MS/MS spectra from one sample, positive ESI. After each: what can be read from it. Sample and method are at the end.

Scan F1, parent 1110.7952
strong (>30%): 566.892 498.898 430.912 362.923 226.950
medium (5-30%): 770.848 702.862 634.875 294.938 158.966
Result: Reads as salt cluster ion (C16H12O28F6Na15+). Confidence 0.90. tR 11.6 min.

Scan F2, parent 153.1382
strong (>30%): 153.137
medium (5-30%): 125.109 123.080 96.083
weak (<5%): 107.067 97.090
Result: Ion formula probably C9H17N2+. tR 11.8 min.

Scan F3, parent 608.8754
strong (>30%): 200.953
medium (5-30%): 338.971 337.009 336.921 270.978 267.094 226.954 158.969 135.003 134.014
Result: Reads as inorganic or metal-containing ion. Confidence 0.80. tR 11.6 min.

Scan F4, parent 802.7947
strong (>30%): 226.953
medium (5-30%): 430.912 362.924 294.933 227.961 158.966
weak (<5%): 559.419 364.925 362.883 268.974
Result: Reads as salt cluster ion (C9H13O20Cl2Na11K+). Confidence 0.68. tR 11.7 min.

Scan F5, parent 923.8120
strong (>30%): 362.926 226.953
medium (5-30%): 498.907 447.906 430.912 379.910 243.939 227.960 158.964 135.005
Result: Ion formula probably C60H107O6+. Another ion of the same compound would help confirm this. Some main peaks are unassigned, so the spectrum may be mixed. tR 11.7 min.

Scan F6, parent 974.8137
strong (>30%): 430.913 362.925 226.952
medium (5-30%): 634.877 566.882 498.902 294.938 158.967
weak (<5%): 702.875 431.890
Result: Reads as salt cluster ion (C14H14O28Na15+). Confidence 0.65. tR 11.8 min.

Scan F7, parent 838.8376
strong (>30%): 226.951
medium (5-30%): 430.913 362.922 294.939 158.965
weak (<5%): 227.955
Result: Reads as salt cluster ion (C12H8O20F6Na11+). Confidence 0.89. tR 11.8 min.

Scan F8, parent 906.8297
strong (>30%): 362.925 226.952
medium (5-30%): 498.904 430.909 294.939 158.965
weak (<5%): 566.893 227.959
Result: Reads as salt cluster ion (C13H13O26Na14+). Confidence 0.90. tR 11.6 min.

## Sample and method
Source given for the study: animalia
Acquired on: maXis
Preparation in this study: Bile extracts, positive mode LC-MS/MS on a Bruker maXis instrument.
Method: positive mode LC-MS/MS, maXis
Material: bile
Study: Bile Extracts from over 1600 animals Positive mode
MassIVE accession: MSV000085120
